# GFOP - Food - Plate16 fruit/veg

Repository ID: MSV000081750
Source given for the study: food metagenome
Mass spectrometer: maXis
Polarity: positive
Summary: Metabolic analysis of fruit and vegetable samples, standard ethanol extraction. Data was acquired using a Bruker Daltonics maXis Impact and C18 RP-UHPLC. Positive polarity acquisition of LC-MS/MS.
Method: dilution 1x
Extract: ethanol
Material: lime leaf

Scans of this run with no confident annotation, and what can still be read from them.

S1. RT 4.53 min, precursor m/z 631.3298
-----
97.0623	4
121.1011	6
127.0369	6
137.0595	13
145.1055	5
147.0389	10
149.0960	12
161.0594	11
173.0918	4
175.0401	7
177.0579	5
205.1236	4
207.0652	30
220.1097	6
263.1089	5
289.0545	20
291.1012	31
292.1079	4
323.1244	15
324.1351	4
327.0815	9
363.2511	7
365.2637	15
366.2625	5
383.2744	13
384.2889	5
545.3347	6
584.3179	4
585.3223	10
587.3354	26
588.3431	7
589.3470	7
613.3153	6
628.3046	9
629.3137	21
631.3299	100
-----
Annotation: Tentative formulas, best first: C29H52NaO13+ 0.24. Neutral losses: CH2O2 to 585.3223. Small ions: 121.1011 C9H13+.

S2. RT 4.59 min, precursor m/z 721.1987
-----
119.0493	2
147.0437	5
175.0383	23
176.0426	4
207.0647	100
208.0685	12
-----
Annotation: Tentative composition C33H37O18+. Confidence 0.67.
Peak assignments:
  207.0647: C11H11O4+
  175.0383: C10H7O3+
  147.0437: C9H7O2+

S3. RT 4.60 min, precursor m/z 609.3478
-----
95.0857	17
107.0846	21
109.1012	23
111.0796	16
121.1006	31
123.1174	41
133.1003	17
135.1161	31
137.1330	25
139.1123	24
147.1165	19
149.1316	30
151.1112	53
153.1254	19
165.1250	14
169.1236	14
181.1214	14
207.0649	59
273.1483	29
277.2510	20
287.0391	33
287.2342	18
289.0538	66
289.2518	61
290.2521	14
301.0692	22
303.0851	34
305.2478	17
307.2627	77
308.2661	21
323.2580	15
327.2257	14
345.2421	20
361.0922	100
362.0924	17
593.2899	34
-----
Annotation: Small ions: 149.1316 C11H17+, 147.1165 C11H15+, 139.1123 C9H15O+, 137.1330 C10H17+, 135.1161 C10H15+, 133.1003 C10H13+, 123.1174 C9H15+, 121.1006 C9H13+, 109.1012 C8H13+, 107.0846 C8H11+, 95.0857 C7H11+.

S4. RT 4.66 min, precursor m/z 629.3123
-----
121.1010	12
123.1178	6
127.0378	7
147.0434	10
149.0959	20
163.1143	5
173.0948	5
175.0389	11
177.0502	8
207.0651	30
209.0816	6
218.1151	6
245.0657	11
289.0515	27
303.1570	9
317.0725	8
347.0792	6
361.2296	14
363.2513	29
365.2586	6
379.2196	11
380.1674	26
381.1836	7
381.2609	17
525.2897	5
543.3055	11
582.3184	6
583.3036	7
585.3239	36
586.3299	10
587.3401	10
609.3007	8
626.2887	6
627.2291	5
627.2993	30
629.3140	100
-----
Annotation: Neutral losses: CO2 to 585.3239, CH2O2 to 583.3036. Small ions: 121.1010 C9H13+.

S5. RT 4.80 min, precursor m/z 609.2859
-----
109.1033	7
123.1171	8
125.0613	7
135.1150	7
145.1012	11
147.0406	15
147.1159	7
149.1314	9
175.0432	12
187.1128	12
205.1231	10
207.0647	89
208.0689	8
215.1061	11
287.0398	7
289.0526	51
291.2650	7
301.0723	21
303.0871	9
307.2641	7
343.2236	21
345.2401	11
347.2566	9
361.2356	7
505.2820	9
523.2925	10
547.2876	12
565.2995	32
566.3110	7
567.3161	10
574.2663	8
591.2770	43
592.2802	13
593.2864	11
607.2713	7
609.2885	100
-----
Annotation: Tentative composition C29H46NaO12+. Confidence 0.79.
Peak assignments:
  609.2885: C29H46NaO12+ precursor
  591.2770: C29H44NaO11+
  565.2995: C28H46NaO10+
  547.2876: C28H44NaO9+
  523.2925: C28H43O9+
  343.2236: C20H32NaO3+
  307.2641: C20H35O2+
  303.0871: C16H15O6+
  291.2650: C18H36NaO+
  289.0526: C9H14NaO9+
  287.0398: C11H11O9+
  215.1061: C14H15O2+
  207.0647: C11H11O4+
  205.1231: C13H17O2+
  149.1314: C11H17+
  147.1159: C11H15+
  147.0406: C7H8NaO2+
  145.1012: C11H13+
  123.1171: C9H15+

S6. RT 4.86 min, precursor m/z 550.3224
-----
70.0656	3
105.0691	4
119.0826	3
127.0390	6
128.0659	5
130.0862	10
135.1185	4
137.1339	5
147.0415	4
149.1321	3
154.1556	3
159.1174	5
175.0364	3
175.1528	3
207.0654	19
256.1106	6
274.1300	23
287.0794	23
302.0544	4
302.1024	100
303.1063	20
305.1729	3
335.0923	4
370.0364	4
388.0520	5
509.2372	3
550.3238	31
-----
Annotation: Tentative composition C27H44N5O7+. Another ion of the same compound would help confirm this. Confidence 0.53.
Peak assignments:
  550.3238: C27H44N5O7+ precursor
  274.1300: C13H16N5O2+
  256.1106: C19H14N+
  159.1174: C12H15+
  130.0862: C6H12NO2+
  127.0390: C6H7O3+

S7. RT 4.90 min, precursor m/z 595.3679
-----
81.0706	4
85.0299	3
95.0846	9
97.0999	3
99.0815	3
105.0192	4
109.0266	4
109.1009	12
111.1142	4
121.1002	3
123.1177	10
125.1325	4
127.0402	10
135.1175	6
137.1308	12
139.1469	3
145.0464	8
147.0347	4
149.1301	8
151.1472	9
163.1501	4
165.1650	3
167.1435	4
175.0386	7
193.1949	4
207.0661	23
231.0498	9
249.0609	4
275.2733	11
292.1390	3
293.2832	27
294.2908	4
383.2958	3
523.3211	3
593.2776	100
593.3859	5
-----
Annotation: Small ions: 151.1472 C11H19+, 135.1175 C10H15+, 109.1009 C8H13+, 95.0846 C7H11+.

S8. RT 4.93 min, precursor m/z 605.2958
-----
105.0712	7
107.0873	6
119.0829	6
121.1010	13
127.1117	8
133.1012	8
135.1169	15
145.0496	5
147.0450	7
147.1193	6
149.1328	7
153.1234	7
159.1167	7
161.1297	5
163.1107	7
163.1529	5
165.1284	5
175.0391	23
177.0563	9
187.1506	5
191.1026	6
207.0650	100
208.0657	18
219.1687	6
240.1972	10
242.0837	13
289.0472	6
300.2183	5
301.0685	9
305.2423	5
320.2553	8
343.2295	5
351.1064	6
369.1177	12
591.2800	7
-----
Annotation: Tentative composition C32H45O11+. Confidence 0.64.
Peak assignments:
  591.2800: C31H43O11+
  369.1177: C17H21O9+
  351.1064: C17H19O8+
  301.0685: C16H13O6+
  207.0650: C11H11O4+
  175.0391: C10H7O3+
  163.1107: C11H15O+
  159.1167: C12H15+
  149.1328: C11H17+
  145.0496: C6H9O4+
  135.1169: C10H15+
  133.1012: C10H13+
  127.1117: C8H15O+
  121.1010: C9H13+

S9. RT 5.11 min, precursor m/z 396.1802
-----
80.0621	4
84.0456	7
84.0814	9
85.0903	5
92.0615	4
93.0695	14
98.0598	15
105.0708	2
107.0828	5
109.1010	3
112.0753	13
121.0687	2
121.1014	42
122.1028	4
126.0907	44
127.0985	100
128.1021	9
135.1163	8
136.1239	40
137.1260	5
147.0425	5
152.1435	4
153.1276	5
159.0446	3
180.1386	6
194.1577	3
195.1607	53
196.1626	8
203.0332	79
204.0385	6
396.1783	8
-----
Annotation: Tentative formulas, best first: C23H26NO5+ 0.83. If right, neutral C23H25NO5, [M+H]+. Assuming C23H26NO5+: fragments: 203.0332 C11H7O4+, 180.1386 C11H18NO+, 153.1276 C10H17O+, 135.1163 C10H15+, 126.0907 C7H12NO+, 121.1014 C9H13+, 112.0753 C6H10NO+, 98.0598 C5H8NO+, 93.0695 C7H9+, 84.0814 C5H10N+.

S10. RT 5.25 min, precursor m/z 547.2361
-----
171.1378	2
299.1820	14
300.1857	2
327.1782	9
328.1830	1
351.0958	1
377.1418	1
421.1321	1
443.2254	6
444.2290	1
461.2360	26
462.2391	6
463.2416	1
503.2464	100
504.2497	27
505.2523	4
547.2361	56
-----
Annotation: Tentative composition C23H40NaO13+. Confidence 0.59.
Peak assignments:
  547.2361: C23H40NaO13+ precursor
  503.2464: C22H40NaO11+
  461.2360: C20H38NaO10+
  299.1820: C14H28NaO5+

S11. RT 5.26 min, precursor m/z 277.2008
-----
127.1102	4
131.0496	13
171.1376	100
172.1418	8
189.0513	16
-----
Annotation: C14H29O5+; most likely C14H28O5 as [M+H]+. No structure assigned. Confidence 0.81.
Peak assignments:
  171.1376: C10H19O2+
Chance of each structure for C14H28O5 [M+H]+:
  2-[2-(2-hydroxyethoxy)ethoxy]ethyl octanoate, CCCCCCCC(=O)OCCOCCOCCO: 38%
  2-[2-(2-hydroxyethoxy)ethoxy]ethyl 6-methylheptanoate, CC(C)CCCCC(=O)OCCOCCOCCO: 9%
  2-[2-(2-hydroxyethoxy)ethoxy]ethyl 2-ethylhexanoate, CCCCC(CC)C(=O)OCCOCCOCCO: 6%
  other: 47%

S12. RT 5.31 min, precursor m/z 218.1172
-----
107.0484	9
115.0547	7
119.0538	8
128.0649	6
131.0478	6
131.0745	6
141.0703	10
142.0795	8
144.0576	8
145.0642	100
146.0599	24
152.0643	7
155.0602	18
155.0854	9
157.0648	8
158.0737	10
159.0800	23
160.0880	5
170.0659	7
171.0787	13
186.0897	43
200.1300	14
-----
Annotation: Tentative composition C13H16NO2+. This spectrum alone may not be enough to confirm it. Confidence 0.80.
Peak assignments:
  159.0800: C11H11O+
  157.0648: C11H9O+
  155.0854: C12H11+
  146.0599: C9H8NO+
  145.0642: C10H9O+
  141.0703: C11H9+
  115.0547: C9H7+
  107.0484: C7H7O+

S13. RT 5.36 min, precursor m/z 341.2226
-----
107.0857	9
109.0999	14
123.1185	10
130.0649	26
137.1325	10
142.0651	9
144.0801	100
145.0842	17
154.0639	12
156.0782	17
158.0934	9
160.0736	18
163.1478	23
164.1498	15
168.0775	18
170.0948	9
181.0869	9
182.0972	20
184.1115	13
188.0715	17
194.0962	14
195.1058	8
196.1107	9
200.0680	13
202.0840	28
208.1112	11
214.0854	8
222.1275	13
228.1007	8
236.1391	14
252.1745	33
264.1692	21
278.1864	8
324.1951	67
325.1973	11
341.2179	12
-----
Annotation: Tentative composition C21H29N2O2+. Confidence 0.70.
Peak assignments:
  341.2179: C21H29N2O2+ precursor
  324.1951: C21H26NO2+
  252.1745: C18H22N+
  228.1007: C14H14NO2+
  222.1275: C16H16N+
  214.0854: C13H12NO2+
  208.1112: C15H14N+
  196.1107: C14H14N+
  194.0962: C14H12N+
  184.1115: C13H14N+
  182.0972: C13H12N+
  163.1478: C12H19+
  154.0639: C11H8N+
  144.0801: C10H10N+
  142.0651: C10H8N+
  137.1325: C10H17+
  130.0649: C9H8N+
  107.0857: C8H11+
Chance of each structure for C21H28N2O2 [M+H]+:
  3-geranyl-2,3-dihydro-2,N(alpha)-cyclo-tryptophan, CC(C)=CCCC(C)=CCC12CC(C(=O)O)NC1Nc1ccccc12: 34%
  CC(C)=CCCC(C)=CCc1cccc2[nH]cc(CC(N)C(=O)O)c12: 8%
  CC(C)=CCCC(C)=CCc1cccc2c(CC(N)C(=O)O)c[nH]c12: 4%
  CC(C)=CCCC(C)=CCc1[nH]c2ccccc2c1CC(N)C(=O)O: 3%
  other: 51%

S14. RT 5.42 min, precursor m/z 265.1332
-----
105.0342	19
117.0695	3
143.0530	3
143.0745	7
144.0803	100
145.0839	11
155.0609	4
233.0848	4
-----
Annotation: Likely N-[2-(1H-indol-3-yl)ethyl]benzamide, O=C(NCCc1c[nH]c2ccccc12)c1ccccc1 (C17H16N2O, [M+H]+). Confidence 0.73.
Peak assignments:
  155.0609: C10H7N2+
  144.0803: C10H10N+
  105.0342: C7H5O+ benzoyl
Chance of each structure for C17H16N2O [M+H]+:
  N-[2-(1H-indol-3-yl)ethyl]benzamide, O=C(NCCc1c[nH]c2ccccc12)c1ccccc1: 73%
  other: 27%

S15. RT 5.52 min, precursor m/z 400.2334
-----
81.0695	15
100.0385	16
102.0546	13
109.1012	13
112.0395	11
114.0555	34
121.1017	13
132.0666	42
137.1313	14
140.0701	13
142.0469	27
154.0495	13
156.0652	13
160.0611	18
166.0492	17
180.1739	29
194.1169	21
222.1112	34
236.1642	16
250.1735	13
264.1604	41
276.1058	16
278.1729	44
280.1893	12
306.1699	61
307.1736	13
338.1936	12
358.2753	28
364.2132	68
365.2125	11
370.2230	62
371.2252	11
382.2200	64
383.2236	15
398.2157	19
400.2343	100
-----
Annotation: [M+H]+ of C20H33NO7; best candidate, uncertain: candoxatrilat, COCCOCC(CC1(C(=O)NC2CCC(C(=O)O)CC2)CCCC1)C(=O)O. Confidence 0.56.
Peak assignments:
  400.2343: C20H34NO7+ precursor
  382.2200: C20H32NO6+
  370.2230: C19H32NO6+
  364.2132: C20H30NO5+
  338.1936: C18H28NO5+
  306.1699: C17H24NO4+
  280.1893: C16H26NO3+
  278.1729: C16H24NO3+
  276.1058: C11H18NO7+
  264.1604: C15H22NO3+
  236.1642: C14H22NO2+
  222.1112: C12H16NO3+
  194.1169: C11H16NO2+
  180.1739: C12H22N+
  166.0492: C8H8NO3+
  160.0611: C6H10NO4+
  156.0652: C7H10NO3+
  154.0495: C7H8NO3+
  140.0701: C7H10NO2+
  137.1313: C10H17+
  121.1017: C9H13+
  114.0555: C5H8NO2+
  112.0395: C5H6NO2+
  109.1012: C8H13+
  102.0546: C4H8NO2+
  100.0385: C4H6NO2+
  81.0695: C6H9+
Chance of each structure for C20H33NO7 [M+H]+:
  candoxatrilat, COCCOCC(CC1(C(=O)NC2CCC(C(=O)O)CC2)CCCC1)C(=O)O: 56%
  other: 44%

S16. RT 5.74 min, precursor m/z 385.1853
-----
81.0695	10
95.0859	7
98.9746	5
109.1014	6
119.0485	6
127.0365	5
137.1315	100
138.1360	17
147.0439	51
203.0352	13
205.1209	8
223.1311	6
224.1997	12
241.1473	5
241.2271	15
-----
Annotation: Tentative composition C19H29O8+. Confidence 0.74.
Peak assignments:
  223.1311: C13H19O3+
  205.1209: C13H17O2+
  147.0439: C9H7O2+
  137.1315: C10H17+
  119.0485: C8H7O+
  109.1014: C8H13+
  95.0859: C7H11+
  81.0695: C6H9+
